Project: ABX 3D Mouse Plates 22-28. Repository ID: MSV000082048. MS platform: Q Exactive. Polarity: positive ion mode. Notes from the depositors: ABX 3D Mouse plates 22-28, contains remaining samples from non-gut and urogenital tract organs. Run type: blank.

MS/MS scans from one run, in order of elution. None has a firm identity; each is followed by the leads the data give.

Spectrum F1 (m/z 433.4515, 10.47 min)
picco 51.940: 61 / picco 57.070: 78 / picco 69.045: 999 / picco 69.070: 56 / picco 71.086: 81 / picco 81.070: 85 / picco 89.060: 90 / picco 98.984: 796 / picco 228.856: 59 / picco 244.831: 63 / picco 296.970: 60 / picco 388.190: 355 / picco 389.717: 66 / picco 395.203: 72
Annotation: By mass alone: 89.060 C4H9O2+, 81.070 C6H9+, 71.086 C5H11+, 69.070 C5H9+, 69.045 C3H5N2+, 57.070 C4H9+.

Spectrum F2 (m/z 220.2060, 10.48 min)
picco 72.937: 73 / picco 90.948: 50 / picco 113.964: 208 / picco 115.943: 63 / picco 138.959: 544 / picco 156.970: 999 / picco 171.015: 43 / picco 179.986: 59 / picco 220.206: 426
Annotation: Likely inorganic or metal-containing ion.

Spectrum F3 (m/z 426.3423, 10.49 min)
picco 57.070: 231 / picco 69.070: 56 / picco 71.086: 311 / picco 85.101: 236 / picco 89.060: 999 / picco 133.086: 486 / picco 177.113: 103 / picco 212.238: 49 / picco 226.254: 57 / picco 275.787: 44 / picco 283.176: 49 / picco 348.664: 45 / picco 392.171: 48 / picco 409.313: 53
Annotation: [M+NH4]+ of C21H44O7; a weak lead is CCCCCCCCCOCCOCCOCCOCCOCCOCCO or something close to it. Class: Organooxygen compounds.
Candidates for C21H44O7 [M+NH4]+, with the chance of each: 0.37 CCCCCCCCCOCCOCCOCCOCCOCCOCCO | 0.04 CC(C)CCCCCCOCCOCCOCCOCCOCCOCCO (in silico) | 0.59 not listed
Annotated peaks: 283.176: C12H27O7+ loss of C9H21N | 226.254: C15H32N+ | 212.238: C14H30N+ | 177.113: C8H17O4+ | 133.086: C6H13O3+ | 89.060: C4H9O2+ | 85.101: C6H13+ | 71.086: C5H11+ | 69.070: C5H9+ | 57.070: C4H9+

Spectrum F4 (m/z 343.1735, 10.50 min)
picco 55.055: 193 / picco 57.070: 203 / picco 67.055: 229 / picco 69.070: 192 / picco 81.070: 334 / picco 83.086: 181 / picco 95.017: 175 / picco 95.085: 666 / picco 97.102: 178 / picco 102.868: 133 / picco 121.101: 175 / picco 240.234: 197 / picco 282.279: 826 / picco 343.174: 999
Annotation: By mass alone: 121.101 C9H13+, 97.102 C7H13+, 95.085 C7H11+, 83.086 C6H11+, 81.070 C6H9+, 69.070 C5H9+, 67.055 C5H7+, 57.070 C4H9+, 55.055 C4H7+.

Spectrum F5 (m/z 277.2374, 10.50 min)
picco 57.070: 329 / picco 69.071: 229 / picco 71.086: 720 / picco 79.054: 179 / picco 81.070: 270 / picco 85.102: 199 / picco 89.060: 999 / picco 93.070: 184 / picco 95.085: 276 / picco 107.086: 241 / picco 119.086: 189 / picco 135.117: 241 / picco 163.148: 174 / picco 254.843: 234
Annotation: [M+H]+ of C15H32O4; best candidate, uncertain: 2-[2-(2-nonoxyethoxy)ethoxy]ethanol, CCCCCCCCCOCCOCCOCCO. Class: Organooxygen compounds.
Candidates for C15H32O4 [M+H]+, with the chance of each: 0.60 2-[2-(2-nonoxyethoxy)ethoxy]ethanol, CCCCCCCCCOCCOCCOCCO | 0.40 not listed
Annotated peaks: 163.148: C12H19+ loss of C3H14O4 | 135.117: C10H15+ loss of C5H18O4 | 119.086: C9H11+ loss of C6H22O4 | 107.086: C8H11+ loss of C7H22O4 | 95.085: C7H11+ loss of C8H22O4 | 93.070: C7H9+ loss of C8H24O4 | 85.102: C6H13+ loss of C9H20O4 | 81.070: C6H9+ loss of C9H24O4 | 79.054: C6H7+ loss of C9H26O4 | 71.086: C5H11+ | 69.071: C5H9+ | 57.070: C4H9+

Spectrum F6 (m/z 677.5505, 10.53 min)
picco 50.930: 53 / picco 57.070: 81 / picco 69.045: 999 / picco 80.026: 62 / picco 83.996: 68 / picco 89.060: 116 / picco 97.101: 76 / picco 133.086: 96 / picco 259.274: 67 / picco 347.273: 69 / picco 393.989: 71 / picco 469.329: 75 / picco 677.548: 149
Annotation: By mass alone: 97.101 C7H13+, 89.060 C4H9O2+, 69.045 C3H5N2+, 57.070 C4H9+.

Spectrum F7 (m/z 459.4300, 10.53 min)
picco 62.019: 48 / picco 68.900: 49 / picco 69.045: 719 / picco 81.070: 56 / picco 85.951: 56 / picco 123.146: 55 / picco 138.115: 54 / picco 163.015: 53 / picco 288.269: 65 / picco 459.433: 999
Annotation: Tentative formulas, best first: C30H55N2O+ 0.57. Top candidate: [M+H]+ of C30H54N2O. If C30H55N2O+: main product ions: 288.269 C20H34N+, 81.070 C6H9+, 69.045 C3H5N2+.

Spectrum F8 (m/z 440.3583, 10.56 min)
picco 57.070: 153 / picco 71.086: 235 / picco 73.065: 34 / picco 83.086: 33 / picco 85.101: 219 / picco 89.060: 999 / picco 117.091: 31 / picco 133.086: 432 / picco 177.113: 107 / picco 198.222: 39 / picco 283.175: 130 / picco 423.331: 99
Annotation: [M+NH4]+ of C22H46O7; a weak lead is CCCCCCCCCCOCCOCCOCCOCCOCCOCCO or something close to it.
Candidates for C22H46O7 [M+NH4]+, with the chance of each: 0.63 CCCCCCCCCCOCCOCCOCCOCCOCCOCCO | 0.06 CC(C)CCCCCCCOCCOCCOCCOCCOCCOCCO | 0.31 not listed
Annotated peaks: 423.331: C22H47O7+ loss of NH3 | 283.175: C12H27O7+ loss of C10H23N | 177.113: C8H17O4+ | 133.086: C6H13O3+ | 89.060: C4H9O2+ | 85.101: C6H13+ | 71.086: C5H11+ | 57.070: C4H9+

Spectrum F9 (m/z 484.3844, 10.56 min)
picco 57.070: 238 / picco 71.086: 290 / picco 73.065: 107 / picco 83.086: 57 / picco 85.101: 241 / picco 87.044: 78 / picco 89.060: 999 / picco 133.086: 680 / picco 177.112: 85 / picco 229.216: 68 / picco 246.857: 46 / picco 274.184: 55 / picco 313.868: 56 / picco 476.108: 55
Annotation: [M+NH4]+ of C24H50O8; a weak lead is CCCCCCCCCCOCCOCCOCCOCCOCCOCCOCCO or something close to it. Class: Organooxygen compounds.
Candidates for C24H50O8 [M+NH4]+, with the chance of each: 0.38 CCCCCCCCCCOCCOCCOCCOCCOCCOCCOCCO | 0.62 not listed
Annotated peaks: 229.216: C14H29O2+ | 177.112: C8H17O4+ | 133.086: C6H13O3+ | 89.060: C4H9O2+ | 87.044: C4H7O2+ | 85.101: C6H13+ | 83.086: C6H11+ | 73.065: C4H9O+ | 71.086: C5H11+ | 57.070: C4H9+

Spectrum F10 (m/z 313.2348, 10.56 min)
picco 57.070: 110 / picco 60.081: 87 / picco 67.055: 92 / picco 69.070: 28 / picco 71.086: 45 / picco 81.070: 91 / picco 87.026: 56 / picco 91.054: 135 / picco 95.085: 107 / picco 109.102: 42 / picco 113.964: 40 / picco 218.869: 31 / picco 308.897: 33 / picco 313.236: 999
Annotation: By mass alone: 109.102 C8H13+, 95.085 C7H11+, 91.054 C7H7+, 81.070 C6H9+, 71.086 C5H11+, 69.070 C5H9+, 67.055 C5H7+, 60.081 C3H10N+, 57.070 C4H9+.

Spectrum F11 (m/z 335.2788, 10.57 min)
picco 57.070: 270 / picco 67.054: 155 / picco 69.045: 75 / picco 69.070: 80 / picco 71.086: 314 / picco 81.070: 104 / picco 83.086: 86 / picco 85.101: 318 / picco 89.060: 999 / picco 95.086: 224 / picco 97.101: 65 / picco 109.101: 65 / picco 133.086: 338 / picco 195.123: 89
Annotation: [M+H]+ of C18H38O5; a weak lead is 2-[2-[2-(2-decoxyethoxy)ethoxy]ethoxy]ethanol, CCCCCCCCCCOCCOCCOCCOCCO or something close to it. Class: Organooxygen compounds.
Candidates for C18H38O5 [M+H]+, with the chance of each: 0.65 2-[2-[2-(2-decoxyethoxy)ethoxy]ethoxy]ethanol, CCCCCCCCCCOCCOCCOCCOCCO | 0.35 not listed
Annotated peaks: 195.123: C8H19O5+ loss of C10H20 | 109.101: C8H13+ | 97.101: C7H13+ | 95.086: C7H11+ | 85.101: C6H13+ | 83.086: C6H11+ | 81.070: C6H9+ | 71.086: C5H11+ | 69.070: C5H9+ | 67.054: C5H7+ | 57.070: C4H9+

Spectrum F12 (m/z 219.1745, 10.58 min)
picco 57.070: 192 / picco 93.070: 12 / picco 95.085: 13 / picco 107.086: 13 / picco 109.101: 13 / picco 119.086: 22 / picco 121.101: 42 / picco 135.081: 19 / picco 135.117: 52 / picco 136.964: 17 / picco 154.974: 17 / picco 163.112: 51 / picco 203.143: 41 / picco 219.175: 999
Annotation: Ion C15H23O+, likely [M+H]+ of C15H22O; structure open.
Candidates for C15H22O [M+H]+, with the chance of each: 0.16 3,5-Di-tert-butylbenzaldehyde, CC(C)(C)c1cc(C=O)cc(C(C)(C)C)c1 | 0.84 not listed
Annotated peaks: 219.175: C15H23O+ precursor | 203.143: C14H19O+ loss of CH4 | 163.112: C11H15O+ loss of C4H8 | 135.117: C10H15+ loss of C5H8O | 135.081: C9H11O+ loss of C6H12 | 121.101: C9H13+ loss of C6H10O | 119.086: C9H11+ loss of C6H12O | 109.101: C8H13+ loss of C7H10O | 107.086: C8H11+ loss of C7H12O | 95.085: C7H11+ loss of C8H12O | 93.070: C7H9+ loss of C8H14O | 57.070: C4H9+ loss of C11H14O

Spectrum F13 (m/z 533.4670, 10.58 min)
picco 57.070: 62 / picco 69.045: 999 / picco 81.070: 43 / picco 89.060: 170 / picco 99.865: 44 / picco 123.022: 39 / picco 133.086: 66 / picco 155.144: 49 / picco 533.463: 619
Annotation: Tentative formulas, best first: C33H61N2O3+ 0.85. Top candidate: [M+H]+ of C33H60N2O3. If C33H61N2O3+: fragment formulas: 81.070 C6H9+, 69.045 C3H5N2+, 57.070 C4H9+.

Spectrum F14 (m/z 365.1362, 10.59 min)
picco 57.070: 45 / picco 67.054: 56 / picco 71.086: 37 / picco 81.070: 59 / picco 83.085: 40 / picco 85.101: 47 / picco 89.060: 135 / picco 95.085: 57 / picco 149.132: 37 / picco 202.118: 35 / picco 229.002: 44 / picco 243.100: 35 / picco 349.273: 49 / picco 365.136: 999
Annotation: Best ion formula, uncertain: C20H22NaO5+.
Annotated peaks: 365.136: C20H22NaO5+ precursor | 243.100: C13H16NaO3+ loss of C7H6O2 | 149.132: C11H17+ | 95.085: C7H11+ | 85.101: C6H13+ | 83.085: C6H11+ | 81.070: C6H9+ | 71.086: C5H11+ | 67.054: C5H7+ | 57.070: C4H9+

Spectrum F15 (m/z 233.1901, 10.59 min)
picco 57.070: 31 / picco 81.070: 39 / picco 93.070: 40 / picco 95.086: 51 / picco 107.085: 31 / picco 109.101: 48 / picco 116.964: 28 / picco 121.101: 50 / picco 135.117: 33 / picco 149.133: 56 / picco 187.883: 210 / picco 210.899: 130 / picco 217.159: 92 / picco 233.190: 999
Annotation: Ion formula C16H25O+; adduct and structure open.
Candidates for C16H24O [M+H]+, with the chance of each: 0.16 1-(2,6,6-trimethylcyclohex-2-en-1-yl)hepta-1,4-dien-3-one, CCC=CC(=O)C=CC1C(C)=CCCC1(C)C | 0.11 1-(2,6,6-Trimethyl-2-cyclohexen-1-yl)-1,6-heptadien-3-one, C=CCCC(=O)C=CC1C(C)=CCCC1(C)C | 0.05 4-methyl-6-(2,6,6-trimethylcyclohexen-1-yl)hexa-2,4-dienal, CC(C=CC=O)=CCC1=C(C)CCCC1(C)C | 0.68 not listed
Annotated peaks: 233.190: C16H25O+ precursor | 217.159: C15H21O+ loss of CH4 | 149.133: C11H17+ loss of C5H8O | 135.117: C10H15+ loss of C6H10O | 121.101: C9H13+ loss of C7H12O | 109.101: C8H13+ loss of C8H12O | 107.085: C8H11+ loss of C8H14O | 95.086: C7H11+ loss of C9H14O | 93.070: C7H9+ loss of C9H16O | 81.070: C6H9+ loss of C10H16O | 57.070: C4H9+ loss of C12H16O

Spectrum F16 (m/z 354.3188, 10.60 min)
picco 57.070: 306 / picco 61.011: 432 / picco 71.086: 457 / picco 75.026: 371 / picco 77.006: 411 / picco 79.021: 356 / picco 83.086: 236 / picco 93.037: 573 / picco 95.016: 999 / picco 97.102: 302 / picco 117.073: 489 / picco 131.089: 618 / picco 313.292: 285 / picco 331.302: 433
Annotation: By mass alone: 97.102 C7H13+, 83.086 C6H11+, 71.086 C5H11+, 57.070 C4H9+.

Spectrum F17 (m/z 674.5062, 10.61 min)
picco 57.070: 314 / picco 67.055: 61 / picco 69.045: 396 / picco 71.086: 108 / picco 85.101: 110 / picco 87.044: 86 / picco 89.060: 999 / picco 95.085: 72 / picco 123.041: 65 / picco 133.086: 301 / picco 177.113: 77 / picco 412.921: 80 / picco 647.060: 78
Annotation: [M+NH4]+ of C33H68O12; a weak lead is CCCCCCCCCCCOCCOCCOCCOCCOCCOCCOCCOCCOCCOCCOCCO or something close to it.
Candidates for C33H68O12 [M+NH4]+, with the chance of each: 0.62 CCCCCCCCCCCOCCOCCOCCOCCOCCOCCOCCOCCOCCOCCOCCO | 0.38 not listed
Annotated peaks: 177.113: C8H17O4+ | 133.086: C6H13O3+ | 95.085: C7H11+ | 89.060: C4H9O2+ | 87.044: C4H7O2+ | 85.101: C6H13+ | 71.086: C5H11+ | 67.055: C5H7+ | 57.070: C4H9+

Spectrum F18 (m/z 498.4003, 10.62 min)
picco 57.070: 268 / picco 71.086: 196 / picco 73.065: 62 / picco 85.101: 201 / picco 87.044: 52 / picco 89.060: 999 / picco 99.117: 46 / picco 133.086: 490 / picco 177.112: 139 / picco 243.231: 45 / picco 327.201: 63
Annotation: [M+NH4]+ of C25H52O8; a weak lead is CCCCCCCCCCCOCCOCCOCCOCCOCCOCCOCCO or something close to it. Class: Organooxygen compounds.
Candidates for C25H52O8 [M+NH4]+, with the chance of each: 0.69 CCCCCCCCCCCOCCOCCOCCOCCOCCOCCOCCO | 0.31 not listed
Annotated peaks: 327.201: C14H31O8+ loss of C11H25N | 243.231: C15H31O2+ | 177.112: C8H17O4+ | 133.086: C6H13O3+ | 99.117: C7H15+ | 89.060: C4H9O2+ | 87.044: C4H7O2+ | 85.101: C6H13+ | 73.065: C4H9O+ | 71.086: C5H11+ | 57.070: C4H9+

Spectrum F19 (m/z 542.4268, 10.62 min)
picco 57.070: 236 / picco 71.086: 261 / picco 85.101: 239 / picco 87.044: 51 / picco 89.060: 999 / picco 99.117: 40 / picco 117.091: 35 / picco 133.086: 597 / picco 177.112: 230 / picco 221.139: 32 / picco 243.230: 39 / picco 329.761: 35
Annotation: [M+NH4]+ of C27H56O9; a weak lead is CCCCCCCCCCCOCCOCCOCCOCCOCCOCCOCCOCCO or something close to it. Class: Organooxygen compounds.
Candidates for C27H56O9 [M+NH4]+, with the chance of each: 0.61 CCCCCCCCCCCOCCOCCOCCOCCOCCOCCOCCOCCO | 0.39 not listed
Annotated peaks: 177.112: C8H17O4+ | 133.086: C6H13O3+ | 89.060: C4H9O2+ | 87.044: C4H7O2+ | 85.101: C6H13+ | 71.086: C5H11+ | 57.070: C4H9+

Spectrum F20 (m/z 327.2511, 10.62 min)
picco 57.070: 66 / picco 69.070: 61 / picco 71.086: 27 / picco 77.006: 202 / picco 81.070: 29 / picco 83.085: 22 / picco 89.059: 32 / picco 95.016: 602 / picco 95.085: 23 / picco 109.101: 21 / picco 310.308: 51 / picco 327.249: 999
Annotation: By mass alone: 89.059 C4H9O2+, 69.070 C5H9+, 57.070 C4H9+.

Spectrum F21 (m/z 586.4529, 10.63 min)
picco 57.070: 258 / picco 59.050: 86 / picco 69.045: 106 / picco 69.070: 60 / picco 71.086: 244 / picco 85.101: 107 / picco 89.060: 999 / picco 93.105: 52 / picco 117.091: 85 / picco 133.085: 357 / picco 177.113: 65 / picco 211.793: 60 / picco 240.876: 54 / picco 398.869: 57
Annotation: [M+NH4]+ of C29H60O10; a weak lead is CCCCCCCCCCCOCCOCCOCCOCCOCCOCCOCCOCCOCCO or something close to it. Class: Organooxygen compounds.
Candidates for C29H60O10 [M+NH4]+, with the chance of each: 0.51 CCCCCCCCCCCOCCOCCOCCOCCOCCOCCOCCOCCOCCO | 0.49 not listed
Annotated peaks: 177.113: C8H17O4+ | 133.085: C6H13O3+ | 117.091: C6H13O2+ | 89.060: C4H9O2+ | 85.101: C6H13+ | 71.086: C5H11+ | 69.070: C5H9+ | 59.050: C3H7O+ | 57.070: C4H9+

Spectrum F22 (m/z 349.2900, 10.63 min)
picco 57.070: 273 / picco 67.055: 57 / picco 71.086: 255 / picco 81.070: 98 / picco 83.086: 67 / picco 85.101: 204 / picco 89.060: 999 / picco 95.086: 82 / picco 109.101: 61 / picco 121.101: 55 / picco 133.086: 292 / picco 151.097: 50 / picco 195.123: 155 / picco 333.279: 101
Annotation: By mass alone: 121.101 C9H13+, 109.101 C8H13+, 95.086 C7H11+, 89.060 C4H9O2+, 85.101 C6H13+, 83.086 C6H11+, 81.070 C6H9+, 71.086 C5H11+, 67.055 C5H7+, 57.070 C4H9+.

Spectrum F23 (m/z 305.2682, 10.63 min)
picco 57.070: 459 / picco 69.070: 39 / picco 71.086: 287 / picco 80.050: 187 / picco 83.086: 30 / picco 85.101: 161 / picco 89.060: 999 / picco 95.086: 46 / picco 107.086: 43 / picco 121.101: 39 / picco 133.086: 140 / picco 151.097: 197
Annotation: [M+H]+ of C17H36O4; a weak lead is 2-[2-(2-undecoxyethoxy)ethoxy]ethanol, CCCCCCCCCCCOCCOCCOCCO or something close to it.
Candidates for C17H36O4 [M+H]+, with the chance of each: 0.70 2-[2-(2-undecoxyethoxy)ethoxy]ethanol, CCCCCCCCCCCOCCOCCOCCO | 0.04 2-[2-[2-(2-methyldecoxy)ethoxy]ethoxy]ethanol, CCCCCCCCC(C)COCCOCCOCCO | 0.26 not listed
Annotated peaks: 151.097: C6H15O4+ loss of C11H22 | 107.086: C8H11+ loss of C9H26O4 | 95.086: C7H11+ | 85.101: C6H13+ | 71.086: C5H11+ | 57.070: C4H9+

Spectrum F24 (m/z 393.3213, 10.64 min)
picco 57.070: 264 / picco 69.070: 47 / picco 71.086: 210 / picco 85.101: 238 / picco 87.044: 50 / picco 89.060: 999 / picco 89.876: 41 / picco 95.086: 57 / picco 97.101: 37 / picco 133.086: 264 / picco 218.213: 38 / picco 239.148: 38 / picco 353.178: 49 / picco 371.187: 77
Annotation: [M+H]+ of C21H44O6; a weak lead is 2-[2-[2-[2-(2-undecoxyethoxy)ethoxy]ethoxy]ethoxy]ethanol, CCCCCCCCCCCOCCOCCOCCOCCOCCO or something close to it. Class: Organooxygen compounds.
Candidates for C21H44O6 [M+H]+, with the chance of each: 0.69 2-[2-[2-[2-(2-undecoxyethoxy)ethoxy]ethoxy]ethoxy]ethanol, CCCCCCCCCCCOCCOCCOCCOCCOCCO | 0.31 not listed
Annotated peaks: 95.086: C7H11+ | 87.044: C4H7O2+ | 85.101: C6H13+ | 71.086: C5H11+ | 69.070: C5H9+ | 57.070: C4H9+

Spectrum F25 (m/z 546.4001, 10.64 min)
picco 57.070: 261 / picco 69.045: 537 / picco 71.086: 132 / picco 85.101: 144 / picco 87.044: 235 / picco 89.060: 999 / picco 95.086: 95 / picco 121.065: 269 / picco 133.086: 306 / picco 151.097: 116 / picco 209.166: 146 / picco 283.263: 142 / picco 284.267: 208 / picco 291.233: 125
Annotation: [M+NH4]+ of C29H52O8; best candidate, uncertain: CCCCCCCCCc1ccc(OCCOCCOCCOCCOCCOCCOCCO)cc1.
Candidates for C29H52O8 [M+NH4]+, with the chance of each: 0.65 CCCCCCCCCc1ccc(OCCOCCOCCOCCOCCOCCOCCO)cc1 | 0.04 CC(C)CCCCCCc1ccc(OCCOCCOCCOCCOCCOCCOCCO)cc1 | 0.04 CCCCCCCCCc1ccccc1OCCOCCOCCOCCOCCOCCOCCO | 0.27 not listed
Annotated peaks: 291.233: C19H31O2+ | 283.263: C18H35O2+ | 151.097: C6H15O4+ | 121.065: C8H9O+ | 95.086: C7H11+ | 87.044: C4H7O2+ | 85.101: C6H13+ | 71.086: C5H11+ | 57.070: C4H9+

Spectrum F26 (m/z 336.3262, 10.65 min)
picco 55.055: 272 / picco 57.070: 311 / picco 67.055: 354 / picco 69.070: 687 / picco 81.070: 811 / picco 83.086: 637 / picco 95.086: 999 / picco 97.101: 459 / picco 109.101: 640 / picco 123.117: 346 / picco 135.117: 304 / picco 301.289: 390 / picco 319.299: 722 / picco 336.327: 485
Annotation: Tentatively the lipid FA 22:2 amide (C22H41NO, [M+H]+).
Annotated peaks: 336.327: C22H42NO+ precursor | 319.299: C22H39O+ loss of NH3 | 301.289: C22H37+ loss of H2O + NH3 | 135.117: C10H15+ | 123.117: C9H15+ | 109.101: C8H13+ | 97.101: C7H13+ | 95.086: C7H11+ | 83.086: C6H11+ | 81.070: C6H9+ | 69.070: C5H9+ | 67.055: C5H7+ | 57.070: C4H9+ | 55.055: C4H7+

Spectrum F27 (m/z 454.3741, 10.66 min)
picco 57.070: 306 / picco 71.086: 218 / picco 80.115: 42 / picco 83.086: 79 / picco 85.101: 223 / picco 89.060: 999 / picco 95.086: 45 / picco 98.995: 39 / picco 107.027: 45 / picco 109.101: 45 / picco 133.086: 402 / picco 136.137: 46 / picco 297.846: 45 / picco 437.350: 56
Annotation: [M+NH4]+ of C23H48O7; a weak lead is CCCCCCCCCCCOCCOCCOCCOCCOCCOCCO or something close to it.
Candidates for C23H48O7 [M+NH4]+, with the chance of each: 0.38 CCCCCCCCCCCOCCOCCOCCOCCOCCOCCO | 0.62 not listed
Annotated peaks: 133.086: C6H13O3+ | 109.101: C8H13+ | 95.086: C7H11+ | 89.060: C4H9O2+ | 85.101: C6H13+ | 83.086: C6H11+ | 71.086: C5H11+ | 57.070: C4H9+

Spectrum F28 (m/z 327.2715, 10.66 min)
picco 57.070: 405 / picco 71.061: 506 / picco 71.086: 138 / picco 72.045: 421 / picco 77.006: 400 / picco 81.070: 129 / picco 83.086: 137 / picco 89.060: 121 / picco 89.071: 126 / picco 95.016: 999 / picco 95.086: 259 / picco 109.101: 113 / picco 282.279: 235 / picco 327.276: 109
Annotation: By mass alone: 109.101 C8H13+, 95.086 C7H11+, 89.071 C3H9N2O+, 89.060 C4H9O2+, 83.086 C6H11+, 81.070 C6H9+, 72.045 C3H6NO+, 71.086 C5H11+, 71.061 C3H7N2+, 57.070 C4H9+.

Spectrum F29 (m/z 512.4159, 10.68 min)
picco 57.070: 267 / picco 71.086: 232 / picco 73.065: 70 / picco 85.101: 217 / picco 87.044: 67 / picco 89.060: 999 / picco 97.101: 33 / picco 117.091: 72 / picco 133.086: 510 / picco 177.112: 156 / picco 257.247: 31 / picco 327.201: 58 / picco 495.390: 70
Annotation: [M+NH4]+ of C26H54O8; a weak lead is Dodecylheptaglycol, CCCCCCCCCCCCOCCOCCOCCOCCOCCOCCOCCO or something close to it. Class: Organooxygen compounds.
Candidates for C26H54O8 [M+NH4]+, with the chance of each: 0.36 Dodecylheptaglycol, CCCCCCCCCCCCOCCOCCOCCOCCOCCOCCOCCO | 0.64 not listed
Annotated peaks: 495.390: C26H55O8+ loss of NH3 | 327.201: C14H31O8+ loss of C12H27N | 177.112: C8H17O4+ | 133.086: C6H13O3+ | 117.091: C6H13O2+ | 89.060: C4H9O2+ | 87.044: C4H7O2+ | 85.101: C6H13+ | 73.065: C4H9O+ | 71.086: C5H11+ | 57.070: C4H9+
